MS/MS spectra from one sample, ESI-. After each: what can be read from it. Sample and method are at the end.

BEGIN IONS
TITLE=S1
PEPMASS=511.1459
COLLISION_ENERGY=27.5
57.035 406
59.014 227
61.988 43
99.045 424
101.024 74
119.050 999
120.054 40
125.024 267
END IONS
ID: Tentative composition C23H27O13-.
Peak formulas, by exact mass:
m/z 57.035 C3H5O-
m/z 59.014 C2H3O2-
m/z 99.045 C5H7O2-
m/z 101.024 C4H5O3-
m/z 119.050 C8H7O-
m/z 125.024 C6H5O3-

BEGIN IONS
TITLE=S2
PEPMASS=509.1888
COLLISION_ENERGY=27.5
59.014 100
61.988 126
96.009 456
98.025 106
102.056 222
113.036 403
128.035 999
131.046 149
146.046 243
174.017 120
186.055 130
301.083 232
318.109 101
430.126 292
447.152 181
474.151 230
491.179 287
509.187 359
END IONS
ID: Tentative composition C22H29N4O10-.
Peak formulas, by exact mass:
m/z 59.014 C2H3O2-
m/z 96.009 C4H2NO2-
m/z 98.025 C4H4NO2-
m/z 102.056 C4H8NO2-
m/z 113.036 C4H5N2O2-
m/z 128.035 C5H6NO3-
m/z 131.046 C4H7N2O3-
m/z 146.046 C5H8NO4-
m/z 174.017 C6H6O6-•
m/z 186.055 C11H8NO2-
m/z 301.083 C15H13N2O5-
m/z 318.109 C15H16N3O5-
m/z 430.126 C20H20N3O8-
m/z 447.152 C20H23N4O8-
m/z 474.151 C22H24N3O9-
m/z 491.179 C22H27N4O9-
m/z 509.187 C22H29N4O10- precursor

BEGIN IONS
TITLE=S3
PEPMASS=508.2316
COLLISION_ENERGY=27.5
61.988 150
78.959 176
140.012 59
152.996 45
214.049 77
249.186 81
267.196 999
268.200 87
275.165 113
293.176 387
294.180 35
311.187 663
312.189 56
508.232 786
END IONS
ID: Tentative formulas, best first: C22H39NO10P- (90% of fragment height). Under C22H39NO10P-: main product ions: 311.187 C17H27O5-, 293.176 C17H25O4-, 275.165 C17H23O3-, 267.196 C16H27O3-, 249.186 C16H25O2-, 214.049 C5H13NO6P-, 152.996 C3H6O5P-, 140.012 C2H7NO4P-, 78.959 O3P-. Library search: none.

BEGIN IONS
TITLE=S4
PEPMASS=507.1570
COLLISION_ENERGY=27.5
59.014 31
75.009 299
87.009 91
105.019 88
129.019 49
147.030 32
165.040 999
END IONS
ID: By mass alone: 105.019 C3H5O4-, 87.009 C3H3O3-, 75.009 C2H3O3-. Tentative formulas, best first: C30H23N2O6- (92% of fragment height); C18H27N4O13- (92% of fragment height). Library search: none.

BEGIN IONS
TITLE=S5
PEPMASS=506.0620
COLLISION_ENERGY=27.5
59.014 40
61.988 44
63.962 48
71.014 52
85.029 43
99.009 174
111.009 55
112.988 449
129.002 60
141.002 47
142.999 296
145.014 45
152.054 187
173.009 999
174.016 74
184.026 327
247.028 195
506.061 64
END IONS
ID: By mass alone: 173.009 C6H5O6-, 142.999 C5H3O5-, 111.009 C5H3O3-, 99.009 C4H3O3-, 71.014 C3H3O2-. No confident formula. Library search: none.

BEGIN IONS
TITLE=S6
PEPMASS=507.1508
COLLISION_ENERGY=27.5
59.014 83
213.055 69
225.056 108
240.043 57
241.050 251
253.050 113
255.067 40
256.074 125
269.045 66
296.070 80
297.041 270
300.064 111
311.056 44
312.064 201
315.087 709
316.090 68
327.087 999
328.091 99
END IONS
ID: Tentatively Pomegralignan, COc1cc(C2Oc3c(OC)cc(C(=O)OC4OC(CO)C(O)C(O)C4O)cc3C2CO)ccc1O or a related isomer (C24H28O12, [M-H]-).
Peak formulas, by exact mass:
m/z 59.014 C2H3O2-
m/z 213.055 C13H9O3-
m/z 225.056 C14H9O3-
m/z 241.050 C14H9O4-
m/z 255.067 C15H11O4-
m/z 256.074 C15H12O4-•
m/z 269.045 C15H9O5-
m/z 297.041 C16H9O6-
m/z 300.064 C16H12O6-•
m/z 311.056 C17H11O6-
m/z 312.064 C17H12O6-•
m/z 315.087 C17H15O6-
m/z 327.087 C18H15O6-

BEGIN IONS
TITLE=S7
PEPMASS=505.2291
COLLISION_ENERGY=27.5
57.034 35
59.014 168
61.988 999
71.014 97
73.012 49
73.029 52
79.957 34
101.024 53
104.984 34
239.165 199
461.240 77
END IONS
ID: Tentative composition C23H37O12-. Much of the strong signal is not assigned to this ion.

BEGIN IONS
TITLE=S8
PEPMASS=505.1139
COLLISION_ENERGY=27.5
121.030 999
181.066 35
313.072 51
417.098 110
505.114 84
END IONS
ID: Tentative composition C27H21O10-.
Peak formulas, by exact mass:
m/z 121.030 C7H5O2-
m/z 313.072 C17H13O6-
m/z 417.098 C24H17O7-
m/z 505.114 C27H21O10- precursor

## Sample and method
Source given for the study: Allium macrostemon
MS platform: Q Exactive
Project: Reference metabolome of Allium macrostemon, several tissues, redundant spectra removed
